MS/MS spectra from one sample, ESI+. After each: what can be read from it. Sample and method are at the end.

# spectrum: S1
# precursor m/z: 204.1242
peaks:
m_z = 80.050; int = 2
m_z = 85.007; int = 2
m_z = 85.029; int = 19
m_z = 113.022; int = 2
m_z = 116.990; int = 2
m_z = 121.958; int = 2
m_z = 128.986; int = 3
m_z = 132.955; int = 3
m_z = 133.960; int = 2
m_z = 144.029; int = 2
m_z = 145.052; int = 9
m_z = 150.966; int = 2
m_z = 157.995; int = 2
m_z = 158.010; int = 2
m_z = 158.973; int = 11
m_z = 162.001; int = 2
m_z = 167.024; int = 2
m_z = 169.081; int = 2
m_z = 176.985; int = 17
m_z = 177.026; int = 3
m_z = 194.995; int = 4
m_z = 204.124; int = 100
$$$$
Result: The ion is C9H18NO4+. A better scan would help confirm this. Observed at 0.4 min.

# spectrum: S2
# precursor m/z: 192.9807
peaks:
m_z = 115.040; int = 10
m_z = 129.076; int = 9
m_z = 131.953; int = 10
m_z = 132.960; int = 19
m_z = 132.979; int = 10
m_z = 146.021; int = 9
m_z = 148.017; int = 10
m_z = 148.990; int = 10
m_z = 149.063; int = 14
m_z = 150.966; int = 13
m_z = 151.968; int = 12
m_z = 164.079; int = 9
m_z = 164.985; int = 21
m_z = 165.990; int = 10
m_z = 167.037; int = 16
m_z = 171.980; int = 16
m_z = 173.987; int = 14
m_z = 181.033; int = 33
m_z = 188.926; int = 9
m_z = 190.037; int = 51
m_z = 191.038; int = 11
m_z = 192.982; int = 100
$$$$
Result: Precursor loses CO to 164.985, CO2 to 148.990, C2H4O2 to 132.960. Observed at 0.6 min.

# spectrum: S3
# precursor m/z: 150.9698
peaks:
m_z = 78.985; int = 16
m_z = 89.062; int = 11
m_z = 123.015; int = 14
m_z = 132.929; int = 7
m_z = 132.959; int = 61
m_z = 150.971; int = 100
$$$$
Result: Precursor loses H2O to 132.959. Ranked ion formulas (unconfirmed): C3H3O5S+ 0.51. If right, neutral C3H2O5S, [M+H]+. Assuming C3H3O5S+: assigned ions: 132.959 C3HO4S+, 78.985 CH3O2S+. Observed at 0.7 min.

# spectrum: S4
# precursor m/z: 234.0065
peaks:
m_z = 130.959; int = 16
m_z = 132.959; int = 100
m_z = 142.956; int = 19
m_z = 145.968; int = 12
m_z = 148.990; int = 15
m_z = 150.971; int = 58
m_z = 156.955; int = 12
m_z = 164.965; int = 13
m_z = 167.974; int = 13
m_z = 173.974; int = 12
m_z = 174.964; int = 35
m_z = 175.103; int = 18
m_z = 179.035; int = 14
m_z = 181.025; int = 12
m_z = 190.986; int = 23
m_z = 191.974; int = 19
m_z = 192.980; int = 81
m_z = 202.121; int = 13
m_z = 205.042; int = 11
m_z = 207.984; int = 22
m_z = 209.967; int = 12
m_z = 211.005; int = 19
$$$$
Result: Ranked ion formulas (unconfirmed): C7H8NO6S+ 0.23; C9H10Cl2NO2+ 0.08. Observed at 1.3 min.

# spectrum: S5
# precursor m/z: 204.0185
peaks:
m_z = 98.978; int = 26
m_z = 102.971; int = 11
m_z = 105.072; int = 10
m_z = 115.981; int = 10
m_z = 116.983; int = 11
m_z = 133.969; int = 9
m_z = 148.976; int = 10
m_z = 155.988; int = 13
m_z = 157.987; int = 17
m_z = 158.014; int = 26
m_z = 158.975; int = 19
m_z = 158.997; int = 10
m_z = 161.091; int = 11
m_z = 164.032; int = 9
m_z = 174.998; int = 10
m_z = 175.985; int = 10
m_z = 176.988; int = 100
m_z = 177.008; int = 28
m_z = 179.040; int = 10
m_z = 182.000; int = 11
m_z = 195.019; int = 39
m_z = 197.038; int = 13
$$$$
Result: Precursor loses HCN to 177.008, CH3NO to 158.997, CH2O2 to 158.014. Observed at 1.4 min.

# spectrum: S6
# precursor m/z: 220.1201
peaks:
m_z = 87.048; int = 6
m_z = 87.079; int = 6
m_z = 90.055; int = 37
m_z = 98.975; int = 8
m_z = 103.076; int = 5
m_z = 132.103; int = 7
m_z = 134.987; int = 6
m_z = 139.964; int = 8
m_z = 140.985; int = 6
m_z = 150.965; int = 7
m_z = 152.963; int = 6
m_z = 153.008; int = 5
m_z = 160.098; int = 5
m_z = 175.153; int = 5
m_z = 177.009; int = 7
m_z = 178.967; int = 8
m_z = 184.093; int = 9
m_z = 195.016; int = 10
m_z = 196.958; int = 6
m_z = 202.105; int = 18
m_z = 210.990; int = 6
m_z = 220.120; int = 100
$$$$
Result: Precursor loses C2H4O2 to 160.098. Observed at 1.7 min.

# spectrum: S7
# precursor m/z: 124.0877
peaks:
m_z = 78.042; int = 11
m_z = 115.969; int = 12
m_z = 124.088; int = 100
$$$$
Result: Ion formula probably C6H10N3+. A better scan would help confirm this. Observed at 5.7 min.

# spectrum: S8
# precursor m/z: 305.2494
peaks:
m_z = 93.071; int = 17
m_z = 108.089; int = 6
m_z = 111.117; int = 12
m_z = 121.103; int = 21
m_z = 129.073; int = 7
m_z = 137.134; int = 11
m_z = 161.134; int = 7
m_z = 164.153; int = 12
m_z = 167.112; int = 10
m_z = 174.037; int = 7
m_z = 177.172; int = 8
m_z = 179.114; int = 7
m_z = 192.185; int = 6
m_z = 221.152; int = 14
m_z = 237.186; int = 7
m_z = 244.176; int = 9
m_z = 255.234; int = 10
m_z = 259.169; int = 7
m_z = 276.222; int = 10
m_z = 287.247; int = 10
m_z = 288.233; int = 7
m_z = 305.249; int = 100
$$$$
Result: Precursor loses C5H8 to 237.186. Observed at 7.0 min.

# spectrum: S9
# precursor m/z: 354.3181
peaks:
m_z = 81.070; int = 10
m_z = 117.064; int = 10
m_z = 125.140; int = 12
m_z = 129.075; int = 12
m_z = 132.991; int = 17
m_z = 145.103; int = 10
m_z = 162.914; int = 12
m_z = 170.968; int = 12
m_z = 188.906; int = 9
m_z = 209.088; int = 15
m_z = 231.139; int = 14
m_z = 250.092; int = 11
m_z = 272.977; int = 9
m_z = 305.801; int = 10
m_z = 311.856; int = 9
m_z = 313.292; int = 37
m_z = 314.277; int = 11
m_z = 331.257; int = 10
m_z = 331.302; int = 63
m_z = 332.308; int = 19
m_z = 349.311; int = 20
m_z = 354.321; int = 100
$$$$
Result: Unassigned. Observed at 9.2 min.

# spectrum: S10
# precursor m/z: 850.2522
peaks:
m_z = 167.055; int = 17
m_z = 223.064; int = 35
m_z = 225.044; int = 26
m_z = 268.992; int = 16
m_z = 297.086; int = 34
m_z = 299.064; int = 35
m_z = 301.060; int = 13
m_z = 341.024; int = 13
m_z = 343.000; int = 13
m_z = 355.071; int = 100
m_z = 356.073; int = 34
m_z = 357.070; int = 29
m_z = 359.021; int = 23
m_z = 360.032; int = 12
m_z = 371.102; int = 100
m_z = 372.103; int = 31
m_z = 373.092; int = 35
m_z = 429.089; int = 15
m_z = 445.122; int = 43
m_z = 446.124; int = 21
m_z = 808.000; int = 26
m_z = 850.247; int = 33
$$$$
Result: Likely siloxane background ion. A better scan would help confirm this. Estimated probability 0.93. Observed at 12.1 min.

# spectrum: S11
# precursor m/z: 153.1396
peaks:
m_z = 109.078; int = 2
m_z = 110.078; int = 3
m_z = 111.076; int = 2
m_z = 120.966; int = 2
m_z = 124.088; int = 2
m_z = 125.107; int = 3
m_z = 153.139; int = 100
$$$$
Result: Ion formula probably C9H17N2+. A better scan would help confirm this. Observed at 13.0 min.

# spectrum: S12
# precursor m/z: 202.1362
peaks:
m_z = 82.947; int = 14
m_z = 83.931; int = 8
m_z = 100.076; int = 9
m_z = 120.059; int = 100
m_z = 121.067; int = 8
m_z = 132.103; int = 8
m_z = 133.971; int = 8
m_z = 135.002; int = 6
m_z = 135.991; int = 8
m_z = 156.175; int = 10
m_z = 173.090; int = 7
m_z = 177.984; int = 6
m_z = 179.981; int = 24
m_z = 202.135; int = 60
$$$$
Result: No confident match or formula. Observed at 13.3 min.

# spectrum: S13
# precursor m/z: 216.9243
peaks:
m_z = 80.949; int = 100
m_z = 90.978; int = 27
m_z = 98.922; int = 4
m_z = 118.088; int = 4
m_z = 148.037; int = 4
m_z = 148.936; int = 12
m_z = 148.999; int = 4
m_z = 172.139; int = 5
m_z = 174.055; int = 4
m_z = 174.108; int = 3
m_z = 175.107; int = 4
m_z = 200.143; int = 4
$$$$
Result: Reads as salt cluster ion (C2O2ClF3Na3+). Estimated probability 0.97. Observed at 13.6 min.

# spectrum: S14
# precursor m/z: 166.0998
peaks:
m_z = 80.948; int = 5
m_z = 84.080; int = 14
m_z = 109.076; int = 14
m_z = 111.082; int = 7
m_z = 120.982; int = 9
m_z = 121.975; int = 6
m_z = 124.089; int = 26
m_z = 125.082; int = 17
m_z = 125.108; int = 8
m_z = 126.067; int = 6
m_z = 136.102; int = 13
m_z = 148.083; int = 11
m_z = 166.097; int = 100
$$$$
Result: Precursor loses C2H2O to 124.089. Observed at 14.3 min.

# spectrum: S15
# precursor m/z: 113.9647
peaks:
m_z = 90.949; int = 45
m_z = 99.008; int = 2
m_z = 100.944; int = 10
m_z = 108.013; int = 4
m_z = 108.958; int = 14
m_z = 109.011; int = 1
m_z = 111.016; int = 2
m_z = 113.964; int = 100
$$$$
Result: Reads as iron adduct ion (FeC2H4NO+). Estimated probability 0.96. Observed at 14.8 min.

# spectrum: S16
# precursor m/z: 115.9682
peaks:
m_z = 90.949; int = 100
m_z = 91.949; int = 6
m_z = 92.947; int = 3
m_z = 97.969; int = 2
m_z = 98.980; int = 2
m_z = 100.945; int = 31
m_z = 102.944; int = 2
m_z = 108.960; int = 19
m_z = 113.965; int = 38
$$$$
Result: Likely inorganic or metal-containing ion. Estimated probability 0.80. Observed at 15.0 min.

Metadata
MS platform: maXis
Sample: run type: pooled QC
Data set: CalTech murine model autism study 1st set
